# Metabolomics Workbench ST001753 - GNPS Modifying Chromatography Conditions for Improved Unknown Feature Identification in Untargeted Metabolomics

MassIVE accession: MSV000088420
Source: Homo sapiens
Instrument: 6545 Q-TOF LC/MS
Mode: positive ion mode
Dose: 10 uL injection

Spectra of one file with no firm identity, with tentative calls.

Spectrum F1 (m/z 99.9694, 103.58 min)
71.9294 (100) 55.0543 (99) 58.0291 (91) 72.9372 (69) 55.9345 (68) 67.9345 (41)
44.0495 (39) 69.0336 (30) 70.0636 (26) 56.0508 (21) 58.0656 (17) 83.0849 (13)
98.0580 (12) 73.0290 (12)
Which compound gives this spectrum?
Not annotated.

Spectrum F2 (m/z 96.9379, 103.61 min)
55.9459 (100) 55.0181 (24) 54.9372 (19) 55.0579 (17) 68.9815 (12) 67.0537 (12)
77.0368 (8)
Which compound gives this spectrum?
Reads as inorganic or metal-containing ion. (p = 0.80)

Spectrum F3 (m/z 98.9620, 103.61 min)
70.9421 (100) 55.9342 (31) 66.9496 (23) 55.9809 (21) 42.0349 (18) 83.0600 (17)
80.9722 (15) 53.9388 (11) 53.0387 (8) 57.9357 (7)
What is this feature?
Reads as inorganic or metal-containing ion. (p = 0.80)

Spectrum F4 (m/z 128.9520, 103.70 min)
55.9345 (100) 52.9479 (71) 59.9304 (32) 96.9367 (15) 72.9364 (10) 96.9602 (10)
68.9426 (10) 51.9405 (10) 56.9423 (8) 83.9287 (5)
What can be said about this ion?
Reads as inorganic or metal-containing ion. (p = 0.80)

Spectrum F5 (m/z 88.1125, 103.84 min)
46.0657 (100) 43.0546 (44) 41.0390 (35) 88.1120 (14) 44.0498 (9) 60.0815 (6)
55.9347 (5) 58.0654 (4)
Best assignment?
C5H14N+; most likely C5H13N as [M+H]+. No structure assigned. Likely class: Organonitrogen compounds. (p = 0.89).
Peak assignments: m/z 88.1120 C5H14N+ precursor | m/z 60.0815 C3H10N+ loss of C2H4 | m/z 58.0654 C3H8N+ loss of C2H6 | m/z 46.0657 C2H8N+ loss of C3H6 | m/z 44.0498 C2H6N+ loss of C3H8 | m/z 43.0546 C3H7+ loss of C2H7N | m/z 41.0390 C3H5+ loss of C2H9N
Ranked candidates for C5H13N [M+H]+: N-ethylpropan-1-amine, CCCNCC: 16% | N,N-dimethylpropan-1-amine, CCCN(C)C: 8% | N-ethylpropan-2-amine, CCNC(C)C: 4% | methanidyl-methyl-propan-2-ylazanium, [CH2-][NH+](C)C(C)C: 3% | something else: 69%

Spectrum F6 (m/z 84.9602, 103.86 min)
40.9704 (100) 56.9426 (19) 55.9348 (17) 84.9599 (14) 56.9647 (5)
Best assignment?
Reads as inorganic or metal-containing ion. (p = 0.80)

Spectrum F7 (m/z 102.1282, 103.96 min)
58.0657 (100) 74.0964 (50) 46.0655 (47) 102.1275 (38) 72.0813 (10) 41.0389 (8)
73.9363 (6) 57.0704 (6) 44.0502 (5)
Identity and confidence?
[M+H]+ of C6H15N, probably Triethylamine, CCN(CC)CC. Likely class: Organonitrogen compounds. (p = 0.80).
Peak assignments: m/z 102.1275 C6H16N+ precursor | m/z 74.0964 C4H12N+ loss of C2H4 | m/z 72.0813 C4H10N+ loss of C2H6 | m/z 58.0657 C3H8N+ loss of C3H8 | m/z 57.0704 C4H9+ loss of C2H7N | m/z 46.0655 C2H8N+ loss of C4H8 | m/z 44.0502 C2H6N+ loss of C4H10 | m/z 41.0389 C3H5+ loss of C3H11N
Ranked candidates for C6H15N [M+H]+: Triethylamine, CCN(CC)CC: 80% | something else: 20%

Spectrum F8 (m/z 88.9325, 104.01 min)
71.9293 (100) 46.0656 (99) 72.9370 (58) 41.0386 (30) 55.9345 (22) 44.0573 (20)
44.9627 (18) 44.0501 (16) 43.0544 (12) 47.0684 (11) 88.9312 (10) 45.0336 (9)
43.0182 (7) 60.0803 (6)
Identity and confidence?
Likely iron adduct ion: FeHO2+. (p = 0.97)

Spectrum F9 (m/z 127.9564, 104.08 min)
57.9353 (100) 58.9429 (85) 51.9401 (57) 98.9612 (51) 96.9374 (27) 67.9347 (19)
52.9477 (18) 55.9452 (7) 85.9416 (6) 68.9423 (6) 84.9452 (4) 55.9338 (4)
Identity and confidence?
Reads as inorganic or metal-containing ion. (p = 0.80)

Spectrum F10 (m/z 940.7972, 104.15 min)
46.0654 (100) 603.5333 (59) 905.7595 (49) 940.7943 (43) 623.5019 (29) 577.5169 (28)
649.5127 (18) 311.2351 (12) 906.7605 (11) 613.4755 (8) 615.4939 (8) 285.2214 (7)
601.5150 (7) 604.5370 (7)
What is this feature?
Ion formula probably C59H106NO7+. (p = 0.59).
Peak assignments: m/z 940.7943 C59H106NO7+ precursor | m/z 905.7595 C59H101O6+ loss of H2O + NH3 | m/z 623.5019 C41H67O4+ | m/z 603.5333 C39H71O4+ | m/z 577.5169 C37H69O4+ | m/z 285.2214 C20H29O+

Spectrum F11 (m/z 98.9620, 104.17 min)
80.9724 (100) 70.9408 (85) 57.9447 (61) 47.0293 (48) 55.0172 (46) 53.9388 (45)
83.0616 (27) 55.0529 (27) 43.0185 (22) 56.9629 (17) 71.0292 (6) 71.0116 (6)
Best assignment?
Reads as inorganic or metal-containing ion. A better scan would help confirm this. (p = 0.78)

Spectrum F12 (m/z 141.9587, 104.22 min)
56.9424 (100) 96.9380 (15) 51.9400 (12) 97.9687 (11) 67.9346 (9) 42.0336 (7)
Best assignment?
Reads as inorganic or metal-containing ion. (p = 0.80)

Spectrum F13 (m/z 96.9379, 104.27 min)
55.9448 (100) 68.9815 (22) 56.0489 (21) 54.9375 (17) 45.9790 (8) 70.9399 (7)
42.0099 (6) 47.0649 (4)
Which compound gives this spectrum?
Reads as inorganic or metal-containing ion. (p = 0.80)

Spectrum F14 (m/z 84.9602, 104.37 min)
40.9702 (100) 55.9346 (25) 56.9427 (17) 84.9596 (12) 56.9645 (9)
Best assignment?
Reads as inorganic or metal-containing ion. (p = 0.80)

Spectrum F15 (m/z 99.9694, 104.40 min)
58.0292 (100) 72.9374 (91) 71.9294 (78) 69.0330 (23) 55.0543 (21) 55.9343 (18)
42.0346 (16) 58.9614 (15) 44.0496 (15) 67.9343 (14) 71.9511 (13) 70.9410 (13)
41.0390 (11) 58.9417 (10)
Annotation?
No annotation.

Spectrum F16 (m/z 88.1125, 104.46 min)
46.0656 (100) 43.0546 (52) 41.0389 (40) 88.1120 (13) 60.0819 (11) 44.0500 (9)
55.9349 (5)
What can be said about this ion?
C5H14N+; most likely C5H13N as [M+H]+. No structure assigned. Likely class: Organonitrogen compounds. (p = 0.89).
Peak assignments: m/z 88.1120 C5H14N+ precursor | m/z 46.0656 C2H8N+ loss of C3H6 | m/z 44.0500 C2H6N+ loss of C3H8 | m/z 43.0546 C3H7+ loss of C2H7N | m/z 41.0389 C3H5+ loss of C2H9N
Ranked candidates for C5H13N [M+H]+: N-ethylpropan-1-amine, CCCNCC: 16% | N,N-dimethylpropan-1-amine, CCCN(C)C: 8% | N-ethylpropan-2-amine, CCNC(C)C: 4% | methanidyl-methyl-propan-2-ylazanium, [CH2-][NH+](C)C(C)C: 3% | something else: 69%

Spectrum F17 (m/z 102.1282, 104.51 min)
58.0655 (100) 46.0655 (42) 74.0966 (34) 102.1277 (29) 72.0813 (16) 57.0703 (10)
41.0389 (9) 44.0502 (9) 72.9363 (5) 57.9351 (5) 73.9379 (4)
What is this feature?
[M+H]+ of C6H15N, probably Triethylamine, CCN(CC)CC. Likely class: Organonitrogen compounds. (p = 0.80).
Peak assignments: m/z 102.1277 C6H16N+ precursor | m/z 74.0966 C4H12N+ loss of C2H4 | m/z 72.0813 C4H10N+ loss of C2H6 | m/z 58.0655 C3H8N+ loss of C3H8 | m/z 57.0703 C4H9+ loss of C2H7N | m/z 46.0655 C2H8N+ loss of C4H8 | m/z 44.0502 C2H6N+ loss of C4H10 | m/z 41.0389 C3H5+ loss of C3H11N
Ranked candidates for C6H15N [M+H]+: Triethylamine, CCN(CC)CC: 80% | something else: 20%

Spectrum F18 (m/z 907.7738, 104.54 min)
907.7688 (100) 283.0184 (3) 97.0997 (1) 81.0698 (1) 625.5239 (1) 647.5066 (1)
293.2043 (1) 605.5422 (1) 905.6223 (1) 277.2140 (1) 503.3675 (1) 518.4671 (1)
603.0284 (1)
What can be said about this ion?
Ion formula probably C54H103N2O8+.

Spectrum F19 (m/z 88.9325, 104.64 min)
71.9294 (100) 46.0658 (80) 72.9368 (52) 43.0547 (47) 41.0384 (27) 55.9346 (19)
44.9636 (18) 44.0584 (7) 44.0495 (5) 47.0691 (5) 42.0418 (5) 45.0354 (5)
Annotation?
Likely iron adduct ion: FeHO2+. (p = 0.97)

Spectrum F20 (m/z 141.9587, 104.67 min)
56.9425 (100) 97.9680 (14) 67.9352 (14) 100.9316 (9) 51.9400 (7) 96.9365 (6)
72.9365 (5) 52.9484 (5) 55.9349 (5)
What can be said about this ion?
Reads as inorganic or metal-containing ion. (p = 0.80)

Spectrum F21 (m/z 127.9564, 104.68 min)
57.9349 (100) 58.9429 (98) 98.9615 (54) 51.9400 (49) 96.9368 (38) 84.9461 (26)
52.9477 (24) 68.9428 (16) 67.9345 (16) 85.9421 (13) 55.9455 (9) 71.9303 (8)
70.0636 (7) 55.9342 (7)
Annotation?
Reads as inorganic or metal-containing ion. (p = 0.80)

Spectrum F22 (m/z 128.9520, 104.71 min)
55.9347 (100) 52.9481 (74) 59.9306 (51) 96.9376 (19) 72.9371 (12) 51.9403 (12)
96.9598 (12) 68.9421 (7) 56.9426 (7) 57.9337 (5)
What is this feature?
Reads as inorganic or metal-containing ion. (p = 0.80)

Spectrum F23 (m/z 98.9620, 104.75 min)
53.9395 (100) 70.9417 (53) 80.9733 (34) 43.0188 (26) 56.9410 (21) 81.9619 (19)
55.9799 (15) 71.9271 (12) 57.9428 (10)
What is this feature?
Reads as inorganic or metal-containing ion. (p = 0.80)

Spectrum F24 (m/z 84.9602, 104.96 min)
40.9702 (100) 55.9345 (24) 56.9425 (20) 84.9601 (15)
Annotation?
Reads as inorganic or metal-containing ion. (p = 0.80)

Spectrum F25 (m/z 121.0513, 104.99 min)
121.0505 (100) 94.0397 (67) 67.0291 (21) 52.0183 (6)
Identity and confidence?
[M+H]+ of C5H4N4, probably Purine, c1ncc2nc[nH]c2n1. (p = 0.86).
Peak assignments: m/z 121.0505 C5H5N4+ precursor | m/z 94.0397 C4H4N3+ loss of HCN | m/z 67.0291 C3H3N2+ loss of C2H2N2 | m/z 52.0183 C3H2N+ loss of C2H3N3
Ranked candidates for C5H4N4 [M+H]+: Purine, c1ncc2nc[nH]c2n1: 86% | something else: 14%

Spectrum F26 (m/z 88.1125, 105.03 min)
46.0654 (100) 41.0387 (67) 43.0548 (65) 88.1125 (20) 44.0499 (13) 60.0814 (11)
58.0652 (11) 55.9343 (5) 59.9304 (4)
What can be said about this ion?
C5H14N+; most likely C5H13N as [M+H]+. No structure assigned. Likely class: Organonitrogen compounds. (p = 0.89).
Peak assignments: m/z 88.1125 C5H14N+ precursor | m/z 60.0814 C3H10N+ loss of C2H4 | m/z 58.0652 C3H8N+ loss of C2H6 | m/z 46.0654 C2H8N+ loss of C3H6 | m/z 44.0499 C2H6N+ loss of C3H8 | m/z 43.0548 C3H7+ loss of C2H7N | m/z 41.0387 C3H5+ loss of C2H9N
Ranked candidates for C5H13N [M+H]+: N-ethylpropan-1-amine, CCCNCC: 16% | N,N-dimethylpropan-1-amine, CCCN(C)C: 8% | N-ethylpropan-2-amine, CCNC(C)C: 4% | methanidyl-methyl-propan-2-ylazanium, [CH2-][NH+](C)C(C)C: 3% | something else: 69%

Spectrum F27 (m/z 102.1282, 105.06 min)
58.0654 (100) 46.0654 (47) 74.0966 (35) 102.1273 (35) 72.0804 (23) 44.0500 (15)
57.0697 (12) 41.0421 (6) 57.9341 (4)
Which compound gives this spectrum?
[M+H]+ of C6H15N, probably Triethylamine, CCN(CC)CC. Likely class: Organonitrogen compounds. (p = 0.80).
Peak assignments: m/z 102.1273 C6H16N+ precursor | m/z 74.0966 C4H12N+ loss of C2H4 | m/z 72.0804 C4H10N+ loss of C2H6 | m/z 58.0654 C3H8N+ loss of C3H8 | m/z 57.0697 C4H9+ loss of C2H7N | m/z 46.0654 C2H8N+ loss of C4H8 | m/z 44.0500 C2H6N+ loss of C4H10
Ranked candidates for C6H15N [M+H]+: Triethylamine, CCN(CC)CC: 80% | something else: 20%

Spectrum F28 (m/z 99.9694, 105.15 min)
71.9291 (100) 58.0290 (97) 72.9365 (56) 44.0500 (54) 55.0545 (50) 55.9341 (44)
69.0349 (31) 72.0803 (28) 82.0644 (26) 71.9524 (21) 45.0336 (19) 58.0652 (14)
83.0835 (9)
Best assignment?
Unassigned.

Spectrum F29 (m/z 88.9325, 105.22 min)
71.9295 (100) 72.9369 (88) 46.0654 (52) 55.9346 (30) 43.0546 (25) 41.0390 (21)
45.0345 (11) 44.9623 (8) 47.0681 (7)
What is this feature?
Likely iron adduct ion: FeHO2+. (p = 0.97)
